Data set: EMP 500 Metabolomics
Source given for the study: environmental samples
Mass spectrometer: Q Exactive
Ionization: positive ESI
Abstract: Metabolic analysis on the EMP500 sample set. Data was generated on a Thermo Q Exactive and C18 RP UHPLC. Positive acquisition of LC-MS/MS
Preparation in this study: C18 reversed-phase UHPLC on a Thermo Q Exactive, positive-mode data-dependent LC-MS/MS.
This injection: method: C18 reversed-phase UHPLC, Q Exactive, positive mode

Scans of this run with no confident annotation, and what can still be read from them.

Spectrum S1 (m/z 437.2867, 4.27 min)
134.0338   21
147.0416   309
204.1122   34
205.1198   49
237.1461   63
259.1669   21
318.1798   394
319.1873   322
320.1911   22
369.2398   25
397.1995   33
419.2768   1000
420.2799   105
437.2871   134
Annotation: Best ion formula, uncertain: C23H42NaO6+.
Annotated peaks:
  m/z 147.0416 C7H8NaO2+
  m/z 205.1198 C11H18NaO2+
  m/z 237.1461 C12H22NaO3+
  m/z 319.1873 C17H28NaO4+
  m/z 419.2768 C23H40NaO5+
  m/z 437.2871 C23H42NaO6+ precursor

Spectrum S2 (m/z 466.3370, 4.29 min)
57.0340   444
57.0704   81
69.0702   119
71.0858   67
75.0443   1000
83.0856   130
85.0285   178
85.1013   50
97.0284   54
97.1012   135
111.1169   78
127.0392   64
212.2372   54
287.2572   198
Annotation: Best ion formula, uncertain: C23H48NO8+.
Annotated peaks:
  m/z 57.0340 C3H5O+
  m/z 57.0704 C4H9+
  m/z 69.0702 C5H9+
  m/z 71.0858 C5H11+
  m/z 75.0443 C3H7O2+
  m/z 83.0856 C6H11+
  m/z 85.0285 C4H5O2+
  m/z 85.1013 C6H13+
  m/z 97.0284 C5H5O2+
  m/z 97.1012 C7H13+
  m/z 111.1169 C8H15+
  m/z 127.0392 C6H7O3+
  m/z 212.2372 C14H30N+
  m/z 287.2572 C17H35O3+

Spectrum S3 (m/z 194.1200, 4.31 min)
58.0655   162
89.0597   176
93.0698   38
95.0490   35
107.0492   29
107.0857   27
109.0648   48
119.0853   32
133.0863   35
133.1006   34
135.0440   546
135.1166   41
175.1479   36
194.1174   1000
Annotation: Likely formula C11H15NO2 ([M+H]+, ion C11H16NO2+).
Annotated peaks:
  m/z 58.0655 C3H8N+
  m/z 93.0698 C7H9+
  m/z 95.0490 C6H7O+
  m/z 107.0492 C7H7O+
  m/z 107.0857 C8H11+
  m/z 109.0648 C7H9O+
  m/z 119.0853 C9H11+
  m/z 133.1006 C10H13+
  m/z 135.0440 C8H7O2+
  m/z 135.1166 C10H15+
  m/z 194.1174 C11H16NO2+ precursor
Chance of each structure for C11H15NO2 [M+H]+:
  Butyl 4-aminobenzoate, CCCCOC(=O)c1ccc(N)cc1 (0.20)
  pentyl pyridine-4-carboxylate, CCCCCOC(=O)c1ccncc1 (0.04)
  not listed (0.76)

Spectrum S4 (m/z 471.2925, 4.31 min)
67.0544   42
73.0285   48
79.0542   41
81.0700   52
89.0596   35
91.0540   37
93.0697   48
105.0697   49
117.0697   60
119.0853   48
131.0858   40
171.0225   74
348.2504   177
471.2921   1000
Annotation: Candidate ion formulas, none certain: C23H44NaO8+ (score 0.22, explains 97%). By mass alone: 131.0858 C10H11+, 119.0853 C9H11+, 117.0697 C9H9+, 105.0697 C8H9+, 93.0697 C7H9+, 91.0540 C7H7+, 89.0596 C4H9O2+, 81.0700 C6H9+, 79.0542 C6H7+, 73.0285 C3H5O2+, 67.0544 C5H7+. Commonly read as 91.0540 (benzyl or tropylium), 89.0596 (polyethylene glycol unit), though other structures fit.

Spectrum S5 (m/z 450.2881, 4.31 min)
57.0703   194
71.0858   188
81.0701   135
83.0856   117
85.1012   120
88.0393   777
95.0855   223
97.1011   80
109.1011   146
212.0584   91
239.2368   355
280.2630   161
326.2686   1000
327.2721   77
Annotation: Likely formula C22H43NO6S ([M+H]+, ion C22H44NO6S+). Class: Carboxylic acids and derivatives.
Annotated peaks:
  m/z 57.0703 C4H9+
  m/z 71.0858 C5H11+
  m/z 81.0701 C6H9+
  m/z 83.0856 C6H11+
  m/z 85.1012 C6H13+
  m/z 88.0393 C3H6NO2+
  m/z 95.0855 C7H11+
  m/z 97.1011 C7H13+
  m/z 109.1011 C8H13+
  m/z 212.0584 C6H14NO5S+
  m/z 239.2368 C16H31O+
  m/z 280.2630 C18H34NO+
  m/z 326.2686 C19H36NO3+

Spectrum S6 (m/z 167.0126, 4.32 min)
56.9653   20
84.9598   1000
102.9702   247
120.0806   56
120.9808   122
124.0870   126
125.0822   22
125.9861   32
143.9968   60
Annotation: Probably not a sample metabolite as such: calcium adduct ion, CaC5H7N2O2+.

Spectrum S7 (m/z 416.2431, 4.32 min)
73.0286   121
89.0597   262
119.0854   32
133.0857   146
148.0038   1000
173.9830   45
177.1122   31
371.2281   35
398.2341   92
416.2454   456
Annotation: Best ion formula, uncertain: C24H34NO5+. The call may need more than this one scan.
Annotated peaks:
  m/z 73.0286 C3H5O2+
  m/z 398.2341 C24H32NO4+
  m/z 416.2454 C24H34NO5+ precursor

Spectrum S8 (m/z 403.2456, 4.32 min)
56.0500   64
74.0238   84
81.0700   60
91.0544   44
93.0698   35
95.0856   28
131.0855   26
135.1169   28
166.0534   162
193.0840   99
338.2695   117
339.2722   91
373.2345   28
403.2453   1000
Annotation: Mass differences fit CH2O to 373.2345. By mass alone: 135.1169 C10H15+, 131.0855 C10H11+, 95.0856 C7H11+, 93.0698 C7H9+, 91.0544 C7H7+, 81.0700 C6H9+, 74.0238 C2H4NO2+, 56.0500 C3H6N+. Commonly read as 91.0544 (benzyl or tropylium), though other structures fit.

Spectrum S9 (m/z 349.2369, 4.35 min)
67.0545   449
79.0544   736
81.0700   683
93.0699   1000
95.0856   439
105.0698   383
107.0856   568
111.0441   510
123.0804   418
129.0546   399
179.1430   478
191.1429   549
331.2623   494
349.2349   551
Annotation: Best ion formula, uncertain: C19H34NaO4+.
Annotated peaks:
  m/z 67.0545 C5H7+
  m/z 79.0544 C6H7+
  m/z 81.0700 C6H9+
  m/z 93.0699 C7H9+
  m/z 95.0856 C7H11+
  m/z 105.0698 C8H9+
  m/z 107.0856 C8H11+
  m/z 111.0441 C6H7O2+
  m/z 123.0804 C8H11O+
  m/z 129.0546 C6H9O3+
  m/z 179.1430 C12H19O+
  m/z 191.1429 C13H19O+
  m/z 349.2349 C19H34NaO4+ precursor

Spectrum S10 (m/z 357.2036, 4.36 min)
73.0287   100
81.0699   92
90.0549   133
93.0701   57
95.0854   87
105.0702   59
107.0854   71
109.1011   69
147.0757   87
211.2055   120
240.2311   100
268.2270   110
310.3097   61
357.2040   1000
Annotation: Likely formula C20H30O4 ([M+Na]+, ion C20H30NaO4+). A better scan would help confirm this.
Annotated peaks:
  m/z 73.0287 C3H5O2+
  m/z 81.0699 C6H9+
  m/z 93.0701 C7H9+
  m/z 95.0854 C7H11+
  m/z 105.0702 C8H9+
  m/z 107.0854 C8H11+
  m/z 109.1011 C8H13+
  m/z 211.2055 C14H27O+
  m/z 357.2040 C20H30NaO4+ precursor

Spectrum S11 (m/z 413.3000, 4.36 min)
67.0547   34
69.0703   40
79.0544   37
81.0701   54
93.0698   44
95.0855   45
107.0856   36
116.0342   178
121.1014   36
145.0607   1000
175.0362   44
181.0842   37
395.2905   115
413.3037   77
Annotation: Ion formula C22H41N2O5+; adduct and structure open. Class: Carboxylic acids and derivatives. A better scan would help confirm this.
Annotated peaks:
  m/z 81.0701 C6H9+
  m/z 93.0698 C7H9+
  m/z 95.0855 C7H11+
  m/z 116.0342 C4H6NO3+
  m/z 145.0607 C5H9N2O3+
  m/z 395.2905 C22H39N2O4+
  m/z 413.3037 C22H41N2O5+ precursor

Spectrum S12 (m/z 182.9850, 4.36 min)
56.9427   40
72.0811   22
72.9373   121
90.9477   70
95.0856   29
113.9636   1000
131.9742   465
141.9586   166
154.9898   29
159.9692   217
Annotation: Likely inorganic or metal-containing ion.

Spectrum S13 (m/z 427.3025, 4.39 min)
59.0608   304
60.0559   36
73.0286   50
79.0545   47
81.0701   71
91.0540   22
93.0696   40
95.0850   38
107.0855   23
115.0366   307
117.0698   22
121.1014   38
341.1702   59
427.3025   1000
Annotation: Likely formula C22H44O6 ([M+Na]+, ion C22H44NaO6+). A better scan would help confirm this.
Annotated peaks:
  m/z 73.0286 C3H5O2+
  m/z 79.0545 C6H7+
  m/z 81.0701 C6H9+
  m/z 91.0540 C7H7+
  m/z 93.0696 C7H9+
  m/z 95.0850 C7H11+
  m/z 107.0855 C8H11+
  m/z 115.0366 C3H8NaO3+
  m/z 117.0698 C9H9+
  m/z 121.1014 C9H13+
  m/z 427.3025 C22H44NaO6+ precursor

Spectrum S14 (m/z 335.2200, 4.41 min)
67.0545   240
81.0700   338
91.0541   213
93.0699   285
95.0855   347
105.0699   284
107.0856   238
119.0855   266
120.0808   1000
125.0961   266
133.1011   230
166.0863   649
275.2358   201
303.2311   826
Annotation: By mass alone: 133.1011 C10H13+, 125.0961 C8H13O+, 120.0808 C8H10N+, 119.0855 C9H11+, 107.0856 C8H11+, 105.0699 C8H9+, 95.0855 C7H11+, 93.0699 C7H9+, 91.0541 C7H7+, 81.0700 C6H9+, 67.0545 C5H7+. Commonly read as 120.0808 (phenylalanine immonium), 91.0541 (benzyl or tropylium), though other structures fit.

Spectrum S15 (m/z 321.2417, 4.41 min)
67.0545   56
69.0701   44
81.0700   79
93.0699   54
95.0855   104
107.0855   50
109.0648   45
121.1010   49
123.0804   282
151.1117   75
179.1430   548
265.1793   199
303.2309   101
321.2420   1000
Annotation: Tentatively the lipid FA 20:4;O (C20H32O3, [M+H]+).
Annotated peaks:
  m/z 67.0545 C5H7+
  m/z 69.0701 C5H9+
  m/z 81.0700 C6H9+
  m/z 93.0699 C7H9+
  m/z 95.0855 C7H11+
  m/z 107.0855 C8H11+
  m/z 109.0648 C7H9O+
  m/z 121.1010 C9H13+
  m/z 123.0804 C8H11O+
  m/z 151.1117 C10H15O+
  m/z 179.1430 C12H19O+
  m/z 265.1793 C16H25O3+
  m/z 303.2309 C20H31O2+
  m/z 321.2420 C20H33O3+ precursor
